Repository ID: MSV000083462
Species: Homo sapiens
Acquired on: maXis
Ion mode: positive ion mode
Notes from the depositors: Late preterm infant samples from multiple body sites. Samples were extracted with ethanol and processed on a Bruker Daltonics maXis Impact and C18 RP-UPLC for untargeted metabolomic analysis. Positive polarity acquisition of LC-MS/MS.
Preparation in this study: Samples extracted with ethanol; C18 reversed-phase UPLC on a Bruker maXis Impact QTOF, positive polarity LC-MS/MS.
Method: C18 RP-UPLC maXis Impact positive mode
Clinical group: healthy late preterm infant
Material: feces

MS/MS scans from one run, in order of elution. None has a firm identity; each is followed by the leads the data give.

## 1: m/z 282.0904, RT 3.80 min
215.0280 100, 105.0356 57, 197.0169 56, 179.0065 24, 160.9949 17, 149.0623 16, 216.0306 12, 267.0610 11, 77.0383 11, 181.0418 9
Candidate ion formulas, none certain: C12H16N3O3S+, score 0.76. The first would be C12H15N3O3S as [M+H]+. Under C12H16N3O3S+: main product ions: 215.0280 C11H7N2OS+, 149.0623 C6H13O2S+, 77.0383 C6H5+.

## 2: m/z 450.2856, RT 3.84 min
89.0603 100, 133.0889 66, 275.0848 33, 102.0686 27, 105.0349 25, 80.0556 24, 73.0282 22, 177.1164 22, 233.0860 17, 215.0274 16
Low-mass fragments fit 89.0603 C4H9O2+, 73.0282 C3H5O2+. Possible markers: 89.0603 (polyethylene glycol unit).

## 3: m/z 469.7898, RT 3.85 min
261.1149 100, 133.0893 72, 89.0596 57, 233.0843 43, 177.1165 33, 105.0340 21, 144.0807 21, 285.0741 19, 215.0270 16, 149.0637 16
Low-mass fragments fit 89.0596 C4H9O2+. Possible markers: 89.0596 (polyethylene glycol unit).

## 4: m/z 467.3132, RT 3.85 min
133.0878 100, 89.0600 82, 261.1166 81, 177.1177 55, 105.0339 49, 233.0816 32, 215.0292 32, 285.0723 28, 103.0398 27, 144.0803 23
Low-mass fragments fit 89.0600 C4H9O2+. Possible markers: 89.0600 (polyethylene glycol unit).

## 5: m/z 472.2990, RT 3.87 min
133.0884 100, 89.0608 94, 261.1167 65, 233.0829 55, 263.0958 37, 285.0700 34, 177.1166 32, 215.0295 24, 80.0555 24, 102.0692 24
Low-mass fragments fit 89.0608 C4H9O2+. Possible markers: 89.0608 (polyethylene glycol unit).

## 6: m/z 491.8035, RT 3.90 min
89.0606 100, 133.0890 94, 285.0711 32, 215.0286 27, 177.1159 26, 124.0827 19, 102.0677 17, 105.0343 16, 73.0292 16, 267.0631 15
Low-mass fragments fit 89.0606 C4H9O2+, 73.0292 C3H5O2+. Possible markers: 89.0606 (polyethylene glycol unit).

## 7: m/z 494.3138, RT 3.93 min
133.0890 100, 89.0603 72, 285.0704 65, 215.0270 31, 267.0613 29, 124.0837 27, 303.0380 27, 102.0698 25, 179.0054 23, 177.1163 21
Low-mass fragments fit 89.0603 C4H9O2+. Possible markers: 89.0603 (polyethylene glycol unit).

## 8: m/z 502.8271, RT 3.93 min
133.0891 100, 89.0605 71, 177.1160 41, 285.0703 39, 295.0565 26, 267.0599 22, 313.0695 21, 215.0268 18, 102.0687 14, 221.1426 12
Low-mass fragments fit 89.0605 C4H9O2+. Possible markers: 89.0605 (polyethylene glycol unit).

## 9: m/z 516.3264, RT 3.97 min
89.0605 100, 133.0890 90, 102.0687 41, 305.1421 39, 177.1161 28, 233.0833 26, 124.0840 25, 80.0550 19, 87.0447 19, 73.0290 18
Low-mass fragments fit 89.0605 C4H9O2+, 87.0447 C4H7O2+, 73.0290 C3H5O2+. Possible markers: 89.0605 (polyethylene glycol unit).

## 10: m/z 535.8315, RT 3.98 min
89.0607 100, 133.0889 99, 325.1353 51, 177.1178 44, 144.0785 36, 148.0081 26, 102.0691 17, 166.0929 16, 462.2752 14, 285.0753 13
Low-mass fragments fit 89.0607 C4H9O2+. Possible markers: 89.0607 (polyethylene glycol unit).

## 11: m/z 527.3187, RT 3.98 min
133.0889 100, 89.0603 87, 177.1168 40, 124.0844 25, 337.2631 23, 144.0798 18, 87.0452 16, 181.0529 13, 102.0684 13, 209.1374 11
Low-mass fragments fit 89.0603 C4H9O2+, 87.0452 C4H7O2+. Possible markers: 89.0603 (polyethylene glycol unit).

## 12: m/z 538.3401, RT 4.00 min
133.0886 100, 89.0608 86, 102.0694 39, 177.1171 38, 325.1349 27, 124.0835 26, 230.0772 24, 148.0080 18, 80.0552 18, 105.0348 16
Low-mass fragments fit 89.0608 C4H9O2+. Possible markers: 89.0608 (polyethylene glycol unit).

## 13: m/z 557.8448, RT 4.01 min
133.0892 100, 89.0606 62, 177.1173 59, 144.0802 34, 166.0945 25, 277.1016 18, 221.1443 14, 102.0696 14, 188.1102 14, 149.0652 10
Low-mass fragments fit 89.0606 C4H9O2+. Possible markers: 89.0606 (polyethylene glycol unit).

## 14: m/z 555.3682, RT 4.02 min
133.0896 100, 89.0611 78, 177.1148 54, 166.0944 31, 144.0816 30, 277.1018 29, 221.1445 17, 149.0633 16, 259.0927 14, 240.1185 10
Low-mass fragments fit 89.0611 C4H9O2+. Possible markers: 89.0611 (polyethylene glycol unit).

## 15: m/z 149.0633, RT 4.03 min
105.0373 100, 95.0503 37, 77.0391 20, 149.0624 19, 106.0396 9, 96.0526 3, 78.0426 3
Candidate ion formulas, none certain: C6H13O2S+, score 0.62. Under C6H13O2S+: fragments: 105.0373 C4H9OS+, 95.0503 C6H7O+, 77.0391 C6H5+.

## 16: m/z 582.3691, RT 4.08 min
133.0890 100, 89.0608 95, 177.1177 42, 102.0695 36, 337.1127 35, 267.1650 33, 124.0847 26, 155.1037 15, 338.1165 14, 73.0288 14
Low-mass fragments fit 89.0608 C4H9O2+, 73.0288 C3H5O2+. Possible markers: 89.0608 (polyethylene glycol unit).

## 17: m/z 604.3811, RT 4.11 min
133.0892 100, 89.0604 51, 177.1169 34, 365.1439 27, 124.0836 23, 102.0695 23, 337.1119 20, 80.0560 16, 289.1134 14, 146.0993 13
Low-mass fragments fit 89.0604 C4H9O2+. Possible markers: 89.0604 (polyethylene glycol unit).

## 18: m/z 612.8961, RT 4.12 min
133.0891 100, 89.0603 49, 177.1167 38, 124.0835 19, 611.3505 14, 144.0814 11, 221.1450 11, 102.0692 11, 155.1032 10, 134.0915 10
Low-mass fragments fit 89.0603 C4H9O2+. Possible markers: 89.0603 (polyethylene glycol unit).

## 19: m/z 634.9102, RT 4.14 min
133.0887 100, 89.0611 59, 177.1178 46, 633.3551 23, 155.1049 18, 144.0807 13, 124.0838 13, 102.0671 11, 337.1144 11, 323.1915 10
Low-mass fragments fit 89.0611 C4H9O2+. Possible markers: 89.0611 (polyethylene glycol unit).

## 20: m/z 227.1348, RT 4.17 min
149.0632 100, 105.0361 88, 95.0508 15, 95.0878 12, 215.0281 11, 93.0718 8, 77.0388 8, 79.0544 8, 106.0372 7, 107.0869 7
Low-mass fragments fit 107.0869 C8H11+, 93.0718 C7H9+.

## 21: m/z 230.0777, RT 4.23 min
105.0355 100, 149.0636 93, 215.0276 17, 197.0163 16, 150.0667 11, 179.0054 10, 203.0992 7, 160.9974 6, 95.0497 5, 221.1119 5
Candidate ion formulas, none certain: C11H11F3NO+, score 0.16.

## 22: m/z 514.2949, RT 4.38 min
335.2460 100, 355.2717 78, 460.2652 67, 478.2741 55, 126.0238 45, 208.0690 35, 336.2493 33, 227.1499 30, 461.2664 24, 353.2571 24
Mass differences fit 2 H2O to 478.2741, 3 H2O to 460.2652.

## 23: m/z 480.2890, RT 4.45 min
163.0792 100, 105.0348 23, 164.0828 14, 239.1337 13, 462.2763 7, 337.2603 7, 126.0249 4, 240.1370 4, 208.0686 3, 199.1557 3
Candidate ion formulas, none certain: C25H42N3O4S+, score 0.21.

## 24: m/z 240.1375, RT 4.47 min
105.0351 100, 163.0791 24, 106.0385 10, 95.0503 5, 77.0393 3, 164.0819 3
Candidate ion formulas, none certain: C16H18NO+, score 0.65. The first would be C16H17NO as [M+H]+. Under C16H18NO+: assigned ions: 105.0351 C7H5O+, 95.0503 C6H7O+.

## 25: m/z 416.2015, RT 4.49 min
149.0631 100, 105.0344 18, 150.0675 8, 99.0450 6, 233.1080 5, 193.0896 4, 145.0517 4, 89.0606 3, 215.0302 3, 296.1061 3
Candidate ion formulas, none certain: C22H30N3O3S+, score 0.30.

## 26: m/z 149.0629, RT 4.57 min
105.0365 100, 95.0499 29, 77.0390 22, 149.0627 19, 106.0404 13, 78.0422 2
Candidate ion formulas, none certain: C6H13O2S+, score 0.46.

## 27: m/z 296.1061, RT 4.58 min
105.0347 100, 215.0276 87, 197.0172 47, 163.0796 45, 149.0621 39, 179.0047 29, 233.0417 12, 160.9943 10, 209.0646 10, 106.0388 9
Candidate ion formulas, none certain: C13H18N3O3S+, score 0.52. The first would be C13H17N3O3S as [M+H]+. Under C13H18N3O3S+: fragments: 215.0276 C11H7N2OS+, 209.0646 C11H13O2S+, 163.0796 C7H15O2S+, 105.0347 C7H5O+.

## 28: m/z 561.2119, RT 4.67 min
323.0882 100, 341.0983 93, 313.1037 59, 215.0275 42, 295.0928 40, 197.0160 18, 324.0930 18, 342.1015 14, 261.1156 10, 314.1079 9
Candidate ion formulas, none certain: C27H33N2O11+, score 0.18.

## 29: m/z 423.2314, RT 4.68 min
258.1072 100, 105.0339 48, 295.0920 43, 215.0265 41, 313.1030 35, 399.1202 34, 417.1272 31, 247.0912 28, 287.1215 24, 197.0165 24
Unassigned.

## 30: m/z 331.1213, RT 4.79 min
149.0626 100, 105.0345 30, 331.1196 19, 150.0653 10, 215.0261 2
Ion formula probably C18H19O6+. This scan alone may not settle the call. Some main peaks are unassigned, so the spectrum may be mixed.
